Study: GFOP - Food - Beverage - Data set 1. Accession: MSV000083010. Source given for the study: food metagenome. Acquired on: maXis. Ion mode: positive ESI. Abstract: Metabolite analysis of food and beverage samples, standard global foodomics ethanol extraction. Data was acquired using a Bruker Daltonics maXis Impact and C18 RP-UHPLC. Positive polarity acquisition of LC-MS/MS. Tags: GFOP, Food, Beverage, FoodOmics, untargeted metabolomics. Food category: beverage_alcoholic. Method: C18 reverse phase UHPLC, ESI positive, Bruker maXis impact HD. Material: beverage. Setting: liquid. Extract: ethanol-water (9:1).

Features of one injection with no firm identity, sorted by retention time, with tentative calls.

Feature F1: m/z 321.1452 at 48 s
160.077 (999, C10H10NO+), 132.080 (188), 181.098 (185, C9H13N2O2+), 132.045 (115, C8H6NO+), 116.070 (114, C5H10NO2+), 161.074 (79), 130.066 (62, C9H8N+), 142.064 (62), 158.060 (61, C10H8NO+), 239.118 (60, C15H15N2O+ loss of CH6O4), 241.132 (60), 118.062 (60), 136.074 (59), 84.047 (56), 149.025 (52, C8H5O3+), 109.031 (49), 146.062 (48)
Result: C16H21N2O5+; most likely C16H20N2O5 as [M+H]+. No structure assigned. (p = 0.80).
Candidates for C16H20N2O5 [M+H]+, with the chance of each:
O=C(O)CCCC(NCCc1c[nH]c2ccc(O)cc12)C(=O)O (in silico) (0.15)
O=C(O)CCC(O)CC(=O)NCCc1c[nH]c2ccc(O)cc12 (in silico) (0.03)
other (0.82)

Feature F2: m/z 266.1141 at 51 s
202.099 (999, C11H12N3O+ loss of CH2O2 + H2O), 220.107 (347), 190.097 (329), 248.103 (239, C12H14N3O3+ loss of H2O), 203.103 (182), 176.084 (151, C11H12O2+•), 124.037 (113), 164.080 (110), 136.063 (99), 177.092 (96, C11H13O2+ loss of CH3N3O2), 191.102 (76), 236.102 (70), 95.060 (63, C5H7N2+), 131.001 (61), 151.076 (54, C9H11O2+), 133.041 (53), 266.117 (51, precursor), 174.101 (50), 150.063 (49), 141.065 (49, C6H9N2O2+), 148.086 (46), 177.011 (44)
Result: C12H16N3O4+; most likely C12H15N3O4 as [M+H]+. No structure assigned. (p = 0.75)

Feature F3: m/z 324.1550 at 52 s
177.054 (999, C10H9O3+), 145.029 (424, C9H5O2+), 181.098 (159, C9H13N2O2+), 178.057 (115), 322.216 (107), 117.035 (103, C8H5O+), 120.081 (99, C8H10N+), 248.124 (85), 234.109 (83, C8H16N3O5+ loss of C7H6), 116.070 (80), 146.032 (73), 70.067 (72), 110.073 (61), 149.061 (60, C9H9O2+), 136.074 (57), 209.088 (55), 182.096 (52), 129.136 (50), 180.099 (47, C5H14N3O4+), 305.190 (45), 146.161 (44)
Result: C15H22N3O5+; most likely C15H21N3O5 as [M+H]+. No structure assigned. (p = 0.89).
Candidates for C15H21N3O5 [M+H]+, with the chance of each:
O=C1CCC(C(=O)N2CCCC2C(=O)N2CCCC2C(=O)O)N1 (in silico) (0.22)
other (0.78)

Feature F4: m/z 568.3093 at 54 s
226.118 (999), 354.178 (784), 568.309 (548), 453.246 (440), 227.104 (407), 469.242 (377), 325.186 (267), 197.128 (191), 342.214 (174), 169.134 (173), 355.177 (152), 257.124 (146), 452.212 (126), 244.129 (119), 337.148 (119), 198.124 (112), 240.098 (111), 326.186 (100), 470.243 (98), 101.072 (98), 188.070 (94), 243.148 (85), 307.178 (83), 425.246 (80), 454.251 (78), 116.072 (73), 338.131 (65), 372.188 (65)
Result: By mass alone: 101.072 C4H9N2O+. No formula scored well. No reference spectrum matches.

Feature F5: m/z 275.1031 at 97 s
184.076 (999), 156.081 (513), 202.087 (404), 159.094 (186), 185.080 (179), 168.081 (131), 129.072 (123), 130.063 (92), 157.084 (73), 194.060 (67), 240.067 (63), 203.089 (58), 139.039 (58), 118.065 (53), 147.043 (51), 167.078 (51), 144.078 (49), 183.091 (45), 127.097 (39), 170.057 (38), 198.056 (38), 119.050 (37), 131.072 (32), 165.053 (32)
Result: Tentative formulas, best first: C14H15N2O4+, score 0.76. Top candidate: [M+H]+ of C14H14N2O4. Assuming C14H15N2O4+: assigned ions: 240.067 C14H10NO3+, 202.087 C12H12NO2+, 194.060 C13H8NO+, 184.076 C12H10NO+, 168.081 C12H10N+, 156.081 C11H10N+, 139.039 C7H7O3+, 118.065 C8H8N+. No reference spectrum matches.

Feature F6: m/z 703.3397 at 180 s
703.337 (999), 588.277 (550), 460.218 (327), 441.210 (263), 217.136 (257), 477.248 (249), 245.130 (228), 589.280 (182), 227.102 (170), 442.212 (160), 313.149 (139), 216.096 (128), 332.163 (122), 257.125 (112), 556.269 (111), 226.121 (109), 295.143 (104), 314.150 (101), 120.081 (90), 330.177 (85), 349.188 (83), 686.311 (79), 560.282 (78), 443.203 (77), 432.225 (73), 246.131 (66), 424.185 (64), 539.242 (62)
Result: Losses from the precursor: NH3 to 686.311. By mass alone: 120.081 C8H10N+. Possible markers: 120.081 (phenylalanine immonium). No formula scored well. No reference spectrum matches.

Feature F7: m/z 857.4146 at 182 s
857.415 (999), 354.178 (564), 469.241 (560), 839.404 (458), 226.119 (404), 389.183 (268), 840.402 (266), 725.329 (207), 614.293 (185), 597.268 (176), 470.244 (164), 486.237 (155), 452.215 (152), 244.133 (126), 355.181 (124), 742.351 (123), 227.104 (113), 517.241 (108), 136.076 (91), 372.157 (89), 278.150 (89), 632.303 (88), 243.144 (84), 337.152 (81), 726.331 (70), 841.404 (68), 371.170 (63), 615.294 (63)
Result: Losses from the precursor: H2O to 839.404. No formula scored well. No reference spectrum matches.

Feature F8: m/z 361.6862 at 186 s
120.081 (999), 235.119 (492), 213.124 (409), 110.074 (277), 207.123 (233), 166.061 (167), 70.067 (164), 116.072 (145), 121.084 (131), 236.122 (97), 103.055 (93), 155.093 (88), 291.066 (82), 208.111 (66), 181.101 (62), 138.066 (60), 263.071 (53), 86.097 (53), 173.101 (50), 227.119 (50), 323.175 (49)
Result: By mass alone: 155.093 C6H11N4O+, 120.081 C8H10N+, 116.072 C5H10NO2+, 103.055 C8H7+, 86.097 C5H12N+. Possible markers: 120.081 (phenylalanine immonium). No formula scored well. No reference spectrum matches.

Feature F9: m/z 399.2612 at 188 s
185.165 (999, C10H21N2O+), 116.071 (812, C5H10NO2+), 213.160 (617, C11H21N2O2+), 187.108 (558, C8H15N2O3+), 86.097 (304, C5H12N+), 186.169 (87), 72.083 (75), 284.196 (53), 214.165 (50), 117.073 (43), 171.114 (40, C8H15N2O2+), 188.111 (39), 143.118 (38), 141.100 (24)
Result: C19H35N4O5+; most likely C19H34N4O5 as [M+H]+. No structure assigned. (p = 0.96).
Candidates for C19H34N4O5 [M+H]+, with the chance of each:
CCC(C)C(N)C(=O)NC(C(=O)NC(C)C(=O)N1CCCC1C(=O)O)C(C)C (in silico) (0.06)
CC(C)CC(N)C(=O)NC(C(=O)NC(C)C(=O)N1CCCC1C(=O)O)C(C)C (in silico) (0.06)
other (0.88)

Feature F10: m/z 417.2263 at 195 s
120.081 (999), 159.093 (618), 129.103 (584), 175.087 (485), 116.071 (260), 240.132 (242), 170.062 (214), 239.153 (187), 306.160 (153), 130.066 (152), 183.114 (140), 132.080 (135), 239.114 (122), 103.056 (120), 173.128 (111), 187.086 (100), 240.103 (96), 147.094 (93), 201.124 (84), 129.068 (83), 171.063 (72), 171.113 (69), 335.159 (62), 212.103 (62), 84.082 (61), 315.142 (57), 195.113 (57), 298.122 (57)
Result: By mass alone: 129.103 C6H13N2O+, 120.081 C8H10N+, 116.071 C5H10NO2+, 84.082 C5H10N+. Possible markers: 120.081 (phenylalanine immonium). No formula scored well. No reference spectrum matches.

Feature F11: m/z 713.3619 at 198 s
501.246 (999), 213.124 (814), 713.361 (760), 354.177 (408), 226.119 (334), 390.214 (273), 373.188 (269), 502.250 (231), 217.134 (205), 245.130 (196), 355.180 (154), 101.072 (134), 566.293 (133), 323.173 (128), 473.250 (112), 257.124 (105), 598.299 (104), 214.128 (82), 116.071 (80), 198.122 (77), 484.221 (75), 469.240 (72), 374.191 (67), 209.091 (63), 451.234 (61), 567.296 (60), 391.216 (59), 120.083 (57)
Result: By mass alone: 116.071 C5H10NO2+, 101.072 C4H9N2O+. No formula scored well. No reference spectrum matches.

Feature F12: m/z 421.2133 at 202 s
226.119 (999, C10H16N3O3+), 116.070 (980, C5H10NO2+), 227.103 (602, C10H15N2O4+), 120.080 (569, C8H10N+), 84.045 (499, C4H6NO+), 245.128 (498, C14H17N2O2+), 373.186 (485), 181.097 (484, C9H13N2O2+), 198.123 (417, C9H16N3O2+), 136.075 (415, C6H8N4+•), 101.071 (391, C4H9N2O+), 70.067 (382), 217.133 (376, C13H17N2O+), 211.144 (305, C11H19N2O2+), 209.092 (302, C10H13N2O3+), 355.177 (250), 115.087 (229, C5H11N2O+), 243.145 (192, C10H19N4O3+), 129.065 (161), 169.136 (161), 354.177 (155), 337.151 (135), 213.116 (132, C14H15NO+•), 208.108 (121, C10H14N3O2+), 244.094 (116, C9H14N3O5+), 295.143 (115, C10H23N4O4S+), 149.014 (111), 374.192 (109)
Result: Best ion formula, uncertain: C17H33N4O6S+. This scan alone may not settle the call. (p = 0.73)

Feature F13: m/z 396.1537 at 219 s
396.153 (999, precursor), 249.085 (715, C10H14N2NaO4+), 231.076 (225, C10H12N2NaO3+), 226.117 (52, C8H17N3NaO3+), 250.089 (49), 181.097 (40, C9H13N2O2+)
Result: C19H23N3NaO5+; most likely C19H23N3O5 as [M+Na]+. No structure assigned. This scan alone may not settle the call. (p = 0.93).
Candidates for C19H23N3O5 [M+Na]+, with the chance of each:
O=C1CCC(C(=O)N2CCCC2C(=O)NC(Cc2ccccc2)C(=O)O)N1 (in silico) (0.13)
other (0.87)

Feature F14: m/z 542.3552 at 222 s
227.176 (999, C12H23N2O2+), 199.182 (753, C11H23N2O+), 217.118 (421), 201.124 (325, C9H17N2O3+), 116.071 (224, C5H10NO2+), 326.243 (215, C17H32N3O3+), 427.293 (181, C21H39N4O5+), 314.205 (151, C10H28N5O6+), 86.098 (139), 213.159 (121), 228.181 (117), 173.131 (104), 199.107 (95), 296.199 (78), 227.102 (76), 200.182 (75), 185.167 (73), 240.138 (57), 298.180 (57), 218.123 (54), 72.081 (51, C4H10N+), 136.076 (49, C8H10NO+), 315.210 (46), 120.081 (42, C8H10N+), 155.084 (42), 183.147 (41), 243.143 (40), 130.049 (39)
Result: Best ion formula, uncertain: C26H48N5O7+. (p = 0.80).
Candidates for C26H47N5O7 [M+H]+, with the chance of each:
CCC(C)C(NC(=O)C(N)CC(C)C)C(=O)NC(C(=O)NC(C(=O)N1CCCC1C(=O)O)C(C)O)C(C)C (0.09)
CCC(C)C(NC(=O)C(N)CC(C)C)C(=O)NC(C(=O)NC(C(=O)N1CCCC1C(=O)O)C(C)C)C(C)O (in silico) (0.04)
CCC(C)C(NC(=O)C(CC(C)C)NC(=O)C(N)C(C)C)C(=O)NC(C(=O)N1CCCC1C(=O)O)C(C)O (in silico) (0.04)
other (0.83)

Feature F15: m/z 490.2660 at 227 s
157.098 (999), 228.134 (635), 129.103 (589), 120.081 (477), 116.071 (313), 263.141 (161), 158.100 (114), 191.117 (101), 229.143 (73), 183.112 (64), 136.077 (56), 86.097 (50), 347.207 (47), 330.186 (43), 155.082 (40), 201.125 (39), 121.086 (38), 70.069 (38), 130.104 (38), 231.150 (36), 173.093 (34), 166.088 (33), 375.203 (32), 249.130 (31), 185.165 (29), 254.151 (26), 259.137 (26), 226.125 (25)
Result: By mass alone: 157.098 C7H13N2O2+, 129.103 C6H13N2O+, 120.081 C8H10N+, 116.071 C5H10NO2+, 86.097 C5H12N+. Possible markers: 120.081 (phenylalanine immonium). No formula scored well. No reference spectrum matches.
